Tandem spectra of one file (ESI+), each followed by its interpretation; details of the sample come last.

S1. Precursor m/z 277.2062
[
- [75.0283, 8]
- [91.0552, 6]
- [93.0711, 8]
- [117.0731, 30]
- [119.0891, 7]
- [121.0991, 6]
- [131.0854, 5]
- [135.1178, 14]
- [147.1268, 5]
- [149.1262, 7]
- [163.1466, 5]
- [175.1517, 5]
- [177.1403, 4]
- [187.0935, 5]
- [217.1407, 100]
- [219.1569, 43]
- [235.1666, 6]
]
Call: Not annotated. Eluted at 20.3 min.

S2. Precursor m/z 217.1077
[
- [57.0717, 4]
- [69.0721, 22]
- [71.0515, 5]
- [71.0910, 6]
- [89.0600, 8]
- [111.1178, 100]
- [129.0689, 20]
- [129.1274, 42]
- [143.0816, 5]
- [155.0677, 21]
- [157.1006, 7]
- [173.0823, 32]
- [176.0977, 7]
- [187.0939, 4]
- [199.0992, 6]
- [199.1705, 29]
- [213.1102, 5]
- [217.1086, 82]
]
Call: Candidate ion formulas, none certain: C10H17O5+, score 0.81. Top candidate: [M+H]+ of C10H16O5. If C10H17O5+: peaks explained: 199.0992 C10H15O4+, 173.0823 C8H13O4+, 129.1274 C8H17O+, 111.1178 C8H15+, 89.0600 C4H9O2+, 57.0717 C4H9+. Eluted at 20.3 min.

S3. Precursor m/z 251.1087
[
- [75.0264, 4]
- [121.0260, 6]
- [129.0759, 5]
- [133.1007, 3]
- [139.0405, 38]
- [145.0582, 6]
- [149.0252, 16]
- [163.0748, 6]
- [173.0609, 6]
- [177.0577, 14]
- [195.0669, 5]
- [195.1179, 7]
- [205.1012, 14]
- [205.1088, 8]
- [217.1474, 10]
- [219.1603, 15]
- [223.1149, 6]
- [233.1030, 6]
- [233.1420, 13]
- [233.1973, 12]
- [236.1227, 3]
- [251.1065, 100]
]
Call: Tentative composition C17H15O2+. A better scan would help confirm this. Eluted at 20.3 min.

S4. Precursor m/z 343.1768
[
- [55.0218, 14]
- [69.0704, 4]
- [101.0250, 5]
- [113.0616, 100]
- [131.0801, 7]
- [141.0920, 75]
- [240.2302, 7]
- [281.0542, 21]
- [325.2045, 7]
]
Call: Tentative composition C17H27O7+. Another ion of the same compound would help confirm this. Confidence 0.88. Eluted at 20.3 min.
Peak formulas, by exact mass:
69.0704 = C5H9+
101.0250 = C4H5O3+
113.0616 = C6H9O2+
141.0920 = C8H13O2+

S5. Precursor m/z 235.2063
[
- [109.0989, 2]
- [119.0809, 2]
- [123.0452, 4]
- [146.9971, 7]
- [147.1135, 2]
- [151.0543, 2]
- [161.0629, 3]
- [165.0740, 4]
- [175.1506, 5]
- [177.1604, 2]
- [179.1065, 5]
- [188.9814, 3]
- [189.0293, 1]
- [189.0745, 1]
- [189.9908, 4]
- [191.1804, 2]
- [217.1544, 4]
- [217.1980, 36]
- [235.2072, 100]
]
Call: Tentative composition C16H27O+. Confidence 0.81. Eluted at 20.3 min.
Peak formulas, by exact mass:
191.1804 = C14H23+ (loss of C2H4O)
217.1980 = C16H25+ (loss of H2O)
235.2072 = C16H27O+ (precursor)
Ranked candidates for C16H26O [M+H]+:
CCCC1OC2CCCCC2C2=CCCCC21 (0.31)
CC(C)C1OC2CCCCC2C2=CCCCC21 (0.10)
2-butyl-3-prop-2-enyl-1-oxaspiro[4.5]dec-3-ene, C=CCC1=CC2(CCCCC2)OC1CCCC (0.04)
none of these (0.55)

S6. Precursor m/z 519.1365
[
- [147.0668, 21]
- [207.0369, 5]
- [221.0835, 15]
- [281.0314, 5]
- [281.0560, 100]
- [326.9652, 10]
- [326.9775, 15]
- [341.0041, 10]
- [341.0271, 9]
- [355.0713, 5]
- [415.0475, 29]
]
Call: Likely siloxane background ion. Confidence 0.95. Eluted at 20.3 min.

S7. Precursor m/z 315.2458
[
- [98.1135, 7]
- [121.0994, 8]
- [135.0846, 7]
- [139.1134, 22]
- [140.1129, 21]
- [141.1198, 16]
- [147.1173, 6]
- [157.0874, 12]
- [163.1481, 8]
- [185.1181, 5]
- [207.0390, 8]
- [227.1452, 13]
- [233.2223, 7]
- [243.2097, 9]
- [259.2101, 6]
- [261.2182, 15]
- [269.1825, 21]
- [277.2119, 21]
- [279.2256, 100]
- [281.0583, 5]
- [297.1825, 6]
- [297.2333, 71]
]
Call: Mass differences fit 2 H2O to 279.2256. By mass alone: 139.1134 C9H15O+. Candidate ion formulas, none certain: C18H36O2P+, score 0.15. Eluted at 20.4 min.

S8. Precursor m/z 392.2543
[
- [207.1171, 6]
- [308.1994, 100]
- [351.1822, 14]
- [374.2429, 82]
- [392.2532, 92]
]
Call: Ion C21H34N3O4+, likely [M+H]+ of C21H33N3O4; structure open. Class: Benzene and substituted derivatives. A better scan would help confirm this. Confidence 0.92. Eluted at 20.4 min.
Peak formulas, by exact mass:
207.1171 = C16H15+
374.2429 = C21H32N3O3+ (loss of H2O)
392.2532 = C21H34N3O4+ (precursor)
Ranked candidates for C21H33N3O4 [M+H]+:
CC(C)(C)C(=O)Nc1cc(NC(=O)C(C)(C)C)c(O)c(NC(=O)C(C)(C)C)c1 (in silico) (0.04)
CC(C)CC(=O)Nc1cc(NC(=O)CC(C)C)c(O)c(NC(=O)CC(C)C)c1 (in silico) (0.03)
CCCCC(=O)Nc1cc(NC(=O)CCCC)c(O)c(NC(=O)CCCC)c1 (in silico) (0.03)
none of these (0.90)

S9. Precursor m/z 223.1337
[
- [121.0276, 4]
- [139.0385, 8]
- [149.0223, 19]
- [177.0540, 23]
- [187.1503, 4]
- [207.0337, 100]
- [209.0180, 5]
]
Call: Ion C13H19O3+, likely [M+H]+ of C13H18O3; structure open. Some main peaks are unassigned, so the spectrum may be mixed. Eluted at 20.4 min.

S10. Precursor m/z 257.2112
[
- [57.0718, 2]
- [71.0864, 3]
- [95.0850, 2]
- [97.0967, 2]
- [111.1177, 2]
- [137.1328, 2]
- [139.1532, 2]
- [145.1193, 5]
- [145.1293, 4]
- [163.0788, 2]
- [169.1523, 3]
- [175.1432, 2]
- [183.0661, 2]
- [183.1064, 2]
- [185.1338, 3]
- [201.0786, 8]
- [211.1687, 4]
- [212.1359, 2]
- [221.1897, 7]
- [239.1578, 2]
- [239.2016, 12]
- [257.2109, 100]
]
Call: Tentative composition C15H29O3+. Eluted at 20.4 min.

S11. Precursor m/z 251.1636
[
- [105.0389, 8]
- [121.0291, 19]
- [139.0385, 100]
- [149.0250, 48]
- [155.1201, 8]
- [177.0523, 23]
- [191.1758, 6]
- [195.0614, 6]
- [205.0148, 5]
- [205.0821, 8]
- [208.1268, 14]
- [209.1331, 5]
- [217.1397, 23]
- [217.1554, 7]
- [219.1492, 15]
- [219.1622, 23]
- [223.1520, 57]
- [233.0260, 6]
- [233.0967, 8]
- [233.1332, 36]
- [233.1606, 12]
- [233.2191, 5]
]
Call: The ion is C15H23O3+. A better scan would help confirm this. Eluted at 20.5 min.

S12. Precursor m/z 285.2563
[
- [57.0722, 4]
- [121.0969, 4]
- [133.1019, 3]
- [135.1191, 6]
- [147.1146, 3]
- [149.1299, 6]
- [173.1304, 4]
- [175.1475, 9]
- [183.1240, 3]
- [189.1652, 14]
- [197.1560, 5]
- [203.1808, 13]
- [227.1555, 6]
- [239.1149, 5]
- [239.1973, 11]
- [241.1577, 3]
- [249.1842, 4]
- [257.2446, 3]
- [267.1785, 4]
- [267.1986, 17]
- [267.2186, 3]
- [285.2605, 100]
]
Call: By mass alone: 133.1019 C10H13+. Eluted at 20.5 min.

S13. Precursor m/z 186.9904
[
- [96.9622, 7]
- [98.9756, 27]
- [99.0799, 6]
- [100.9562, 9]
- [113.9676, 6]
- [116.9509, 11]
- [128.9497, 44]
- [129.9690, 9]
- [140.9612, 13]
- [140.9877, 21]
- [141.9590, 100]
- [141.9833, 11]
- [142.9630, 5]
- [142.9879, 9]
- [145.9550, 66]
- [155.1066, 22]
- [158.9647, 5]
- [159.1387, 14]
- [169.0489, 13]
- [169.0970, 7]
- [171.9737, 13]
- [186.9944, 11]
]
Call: Likely inorganic or metal-containing ion. Confidence 0.80. Eluted at 20.6 min.

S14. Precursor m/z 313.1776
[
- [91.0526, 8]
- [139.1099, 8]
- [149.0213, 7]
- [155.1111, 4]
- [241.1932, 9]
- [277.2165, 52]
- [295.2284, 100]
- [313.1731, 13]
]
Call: Tentative composition C15H30KO4+. Another ion of the same compound would help confirm this. Some main peaks are unassigned, so the spectrum may be mixed. Eluted at 20.6 min.

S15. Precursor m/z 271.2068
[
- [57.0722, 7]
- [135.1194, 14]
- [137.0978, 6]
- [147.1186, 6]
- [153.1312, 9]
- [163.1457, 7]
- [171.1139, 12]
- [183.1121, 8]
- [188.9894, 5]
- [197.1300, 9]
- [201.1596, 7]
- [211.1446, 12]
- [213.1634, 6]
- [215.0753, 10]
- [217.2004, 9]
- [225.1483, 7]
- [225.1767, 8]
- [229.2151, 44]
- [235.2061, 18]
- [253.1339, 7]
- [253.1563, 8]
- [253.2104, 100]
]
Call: Tentative composition C19H27O+. A better scan would help confirm this. Eluted at 20.7 min.

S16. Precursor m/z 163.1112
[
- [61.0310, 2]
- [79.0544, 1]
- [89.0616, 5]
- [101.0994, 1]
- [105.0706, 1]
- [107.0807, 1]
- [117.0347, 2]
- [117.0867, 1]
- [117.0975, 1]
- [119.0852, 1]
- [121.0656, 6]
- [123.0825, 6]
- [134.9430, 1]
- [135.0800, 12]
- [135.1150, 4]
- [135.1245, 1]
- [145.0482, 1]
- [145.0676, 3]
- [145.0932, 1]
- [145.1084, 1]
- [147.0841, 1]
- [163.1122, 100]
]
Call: The ion is C11H15O+. A better scan would help confirm this. Confidence 0.96. Eluted at 20.7 min.
Peak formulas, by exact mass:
79.0544 = C6H7+ (loss of C5H8O)
105.0706 = C8H9+ (loss of C3H6O)
119.0852 = C9H11+ (loss of C2H4O)
121.0656 = C8H9O+ (loss of C3H6)
123.0825 = C8H11O+ (loss of C3H4)
135.0800 = C9H11O+ (loss of C2H4)
163.1122 = C11H15O+ (precursor)

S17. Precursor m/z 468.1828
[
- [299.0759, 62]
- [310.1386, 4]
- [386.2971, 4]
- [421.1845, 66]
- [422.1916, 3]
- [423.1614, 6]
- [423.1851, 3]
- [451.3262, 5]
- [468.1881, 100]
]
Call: Candidate ion formulas, none certain: C20H31NNaO10+, score 0.18. Eluted at 20.7 min.

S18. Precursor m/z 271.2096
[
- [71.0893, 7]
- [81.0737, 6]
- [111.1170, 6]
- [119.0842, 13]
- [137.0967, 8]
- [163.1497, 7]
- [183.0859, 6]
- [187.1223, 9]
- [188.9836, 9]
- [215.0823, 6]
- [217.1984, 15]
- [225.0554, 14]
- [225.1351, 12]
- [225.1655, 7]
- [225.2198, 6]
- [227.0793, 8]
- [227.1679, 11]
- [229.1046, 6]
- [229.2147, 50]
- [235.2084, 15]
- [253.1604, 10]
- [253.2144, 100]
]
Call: By mass alone: 163.1497 C12H19+, 111.1170 C8H15+. Eluted at 20.7 min.

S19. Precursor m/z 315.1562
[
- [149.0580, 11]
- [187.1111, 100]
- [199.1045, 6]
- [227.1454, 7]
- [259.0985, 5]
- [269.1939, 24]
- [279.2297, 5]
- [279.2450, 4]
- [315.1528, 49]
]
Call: Ion C17H24NaO4+, likely [M+Na]+ of C17H24O4; structure open. Another ion of the same compound would help confirm this. Confidence 0.74. Eluted at 20.8 min.
Peak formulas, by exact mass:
149.0580 = C7H10NaO2+
227.1454 = C16H19O+ (loss of CH5NaO3)

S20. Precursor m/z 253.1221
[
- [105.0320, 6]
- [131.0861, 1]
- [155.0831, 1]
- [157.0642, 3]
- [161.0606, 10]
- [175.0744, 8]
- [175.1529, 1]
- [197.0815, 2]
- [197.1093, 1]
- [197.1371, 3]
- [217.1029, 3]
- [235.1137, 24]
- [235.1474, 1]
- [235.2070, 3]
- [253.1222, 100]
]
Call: Ion C17H17O2+, likely [M+H]+ of C17H16O2; structure open. Confidence 0.89. Eluted at 20.8 min.
Peak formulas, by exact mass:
131.0861 = C10H11+
157.0642 = C11H9O+ (loss of C6H8O)
161.0606 = C10H9O2+ (loss of C7H8)
175.0744 = C11H11O2+ (loss of C6H6)
217.1029 = C17H13+ (loss of 2 H2O)
235.1137 = C17H15O+ (loss of H2O)
253.1222 = C17H17O2+ (precursor)

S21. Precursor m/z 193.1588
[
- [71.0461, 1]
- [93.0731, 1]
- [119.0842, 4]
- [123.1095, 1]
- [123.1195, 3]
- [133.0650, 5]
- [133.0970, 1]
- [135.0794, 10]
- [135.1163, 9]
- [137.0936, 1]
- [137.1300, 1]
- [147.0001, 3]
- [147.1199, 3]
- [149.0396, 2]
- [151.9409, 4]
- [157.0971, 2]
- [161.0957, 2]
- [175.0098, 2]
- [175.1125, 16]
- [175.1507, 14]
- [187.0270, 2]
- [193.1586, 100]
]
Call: Tentative composition C13H21O+. Eluted at 20.9 min.

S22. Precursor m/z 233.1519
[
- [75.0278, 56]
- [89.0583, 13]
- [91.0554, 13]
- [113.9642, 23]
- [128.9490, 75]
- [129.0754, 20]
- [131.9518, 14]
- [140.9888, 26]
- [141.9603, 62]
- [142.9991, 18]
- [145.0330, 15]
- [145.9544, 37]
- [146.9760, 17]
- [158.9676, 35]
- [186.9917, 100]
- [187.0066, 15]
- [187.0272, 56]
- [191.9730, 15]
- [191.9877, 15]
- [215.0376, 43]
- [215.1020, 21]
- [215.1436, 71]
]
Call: Mass differences fit H2O to 215.1436. Eluted at 20.9 min.

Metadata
Acquired on: TripleTOF 5600
Run type: pooled QC
Method: TripleTOF 5600+ positive, Phenyl-Hexyl nanoLC
Dataset: Untargeted Metabolomics of cell-free extracts from Aspergillus sydowii grown under low- and high-salt conditions
Repository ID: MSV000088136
